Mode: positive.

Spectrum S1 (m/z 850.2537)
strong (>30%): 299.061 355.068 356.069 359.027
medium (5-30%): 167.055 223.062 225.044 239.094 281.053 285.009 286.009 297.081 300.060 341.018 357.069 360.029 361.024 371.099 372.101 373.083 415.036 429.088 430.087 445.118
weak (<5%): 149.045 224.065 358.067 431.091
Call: Likely siloxane background ion. Retention 602 s.

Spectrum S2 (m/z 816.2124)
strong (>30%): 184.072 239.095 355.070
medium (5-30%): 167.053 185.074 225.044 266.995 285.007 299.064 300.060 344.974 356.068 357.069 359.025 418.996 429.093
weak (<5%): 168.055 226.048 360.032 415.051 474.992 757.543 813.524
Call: Likely siloxane background ion. Retention 606 s.

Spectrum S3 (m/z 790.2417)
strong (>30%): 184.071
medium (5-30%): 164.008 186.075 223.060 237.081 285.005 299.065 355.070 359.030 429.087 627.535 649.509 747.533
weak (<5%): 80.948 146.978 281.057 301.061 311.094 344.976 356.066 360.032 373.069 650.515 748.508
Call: Likely siloxane background ion. This scan alone may not settle the call. Retention 618 s.

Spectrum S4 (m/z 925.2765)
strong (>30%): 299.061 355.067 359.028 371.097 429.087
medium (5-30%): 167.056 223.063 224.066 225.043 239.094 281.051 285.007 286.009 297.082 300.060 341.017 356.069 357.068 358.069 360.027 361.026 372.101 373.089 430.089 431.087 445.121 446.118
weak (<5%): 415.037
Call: Likely siloxane background ion. Retention 620 s.

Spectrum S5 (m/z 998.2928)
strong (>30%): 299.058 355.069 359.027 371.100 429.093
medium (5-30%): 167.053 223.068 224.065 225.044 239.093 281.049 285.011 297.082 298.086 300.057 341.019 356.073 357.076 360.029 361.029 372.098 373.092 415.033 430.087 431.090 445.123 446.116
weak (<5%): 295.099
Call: Likely siloxane background ion. Retention 643 s.

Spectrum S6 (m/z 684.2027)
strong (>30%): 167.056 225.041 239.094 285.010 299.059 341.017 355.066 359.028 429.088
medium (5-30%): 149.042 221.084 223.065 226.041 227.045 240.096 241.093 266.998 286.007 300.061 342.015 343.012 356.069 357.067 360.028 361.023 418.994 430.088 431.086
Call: Likely siloxane background ion. Retention 651 s.

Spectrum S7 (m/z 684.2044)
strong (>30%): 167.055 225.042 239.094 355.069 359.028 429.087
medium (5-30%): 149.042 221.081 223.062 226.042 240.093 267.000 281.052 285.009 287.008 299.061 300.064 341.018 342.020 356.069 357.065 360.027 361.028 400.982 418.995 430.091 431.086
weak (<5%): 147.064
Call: Likely siloxane background ion. Retention 652 s.

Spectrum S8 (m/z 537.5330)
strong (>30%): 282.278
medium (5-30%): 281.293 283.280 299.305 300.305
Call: Fragments: 299.305 C18H39N2O+, 282.278 C18H36NO+, 281.293 C18H37N2+. [M+H]+ of C34H68N2O2; a weak lead is N-[2-(hexadecanoylamino)ethyl]hexadecanamide, CCCCCCCCCCCCCCCC(=O)NCCNC(=O)CCCCCCCCCCCCCCC or something close to it. Retention 676 s.
Chance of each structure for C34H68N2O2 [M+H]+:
- 68% N-[2-(hexadecanoylamino)ethyl]hexadecanamide, CCCCCCCCCCCCCCCC(=O)NCCNC(=O)CCCCCCCCCCCCCCC
- 32% something else

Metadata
Instrument: maXis
Run type: blank
Dataset: S aureus infection biomarkers
Accession: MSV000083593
